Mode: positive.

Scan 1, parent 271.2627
major (above 25% of base peak)	271.2639 [C17H35O2+ precursor]
moderate (5-25%)	117.0913 [C6H13O2+ (C11H22 lost)]; 103.0751 [C5H11O2+ (C12H24 lost)]; 97.1012 [C7H13+ (C10H22O2 lost)]; 95.0858 [C7H11+ (C10H24O2 lost)]; 89.0599; 81.0698 [C6H9+ (C11H26O2 lost)]; 71.0851 [C5H11+]
minor (below 5%)	173.1532 [C10H21O2+ (C7H14 lost)]; 135.1167 [C10H15+ (C7H20O2 lost)]; 125.0967 [C8H13O+ (C9H22O lost)]; 109.1012 [C8H13+ (C9H22O2 lost)]
ID: Ion C17H35O2+, likely [M+H]+ of C17H34O2; structure open. Likely class: Fatty Acyls. tR 17.6 min.
Chance of each structure for C17H34O2 [M+H]+: FA 17:0, CCCCCCCCCCCCCCCCC(=O)O, p=0.21; Ethyl pentadecanoate, CCCCCCCCCCCCCCC(=O)OCC, p=0.08; none of these, p=0.71

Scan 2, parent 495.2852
major (above 25% of base peak)	495.2841 [C29H39N2O5+ precursor]; 477.2739 [C29H37N2O4+ (H2O lost)]; 107.0493 [C7H7O+]
moderate (5-25%)	183.0765 [C8H11N2O3+]; 159.0805 [C11H11O+]; 145.0648 [C10H9O+]; 140.0707 [C7H10NO2+]; 123.1167 [C9H15+]; 109.1025; 91.0541 [C7H7+]
ID: Ion C29H39N2O5+, likely [M+H]+ of C29H38N2O5; structure open. tR 18.2 min.
Chance of each structure for C29H38N2O5 [M+H]+: Ikarugamycin epoxide, CCC1C(C)CC2C3CC4C=CC(O)=C5C(=O)NC(CCCNC(=O)C=CCC4C3C3OC3C12)C5=O, p=0.10; Xanthobaccin C, CCC1CC2CC3C4CC=CC(=O)NCCCC5NC(=O)C(=C5O)C(=O)C=CC4CC(=O)C3C2C1C, p=0.10; none of these, p=0.80

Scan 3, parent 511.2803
major (above 25% of base peak)	511.2794 [C29H39N2O6+ precursor]; 493.2686 [C29H37N2O5+ (H2O lost)]
moderate (5-25%)	243.2311 [C15H31O2+]; 164.0341 [C8H6NO3+]; 126.0184 [C5H4NO3+]; 107.0488 [C7H7O+]; 81.0693 [C6H9+]
ID: Ion C29H39N2O6+, likely [M+H]+ of C29H38N2O6; structure open. tR 17.6 min.
Chance of each structure for C29H38N2O6 [M+H]+: Maltophilin, CCC1CC2CC3C4CC=CC(=O)NCCC(O)C5NC(=O)C(=C(O)C=CC4CC(=O)C3C2C1C)C5=O, p=0.17; none of these, p=0.83

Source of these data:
Organism or sample type: Pseudoalteromonas
Mass spectrometer: impact II
Preparation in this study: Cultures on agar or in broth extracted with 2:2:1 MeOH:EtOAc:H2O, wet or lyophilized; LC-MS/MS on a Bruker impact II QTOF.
Sample: strain: Of5-H5; medium: agar; extract: Lyophilized
Study: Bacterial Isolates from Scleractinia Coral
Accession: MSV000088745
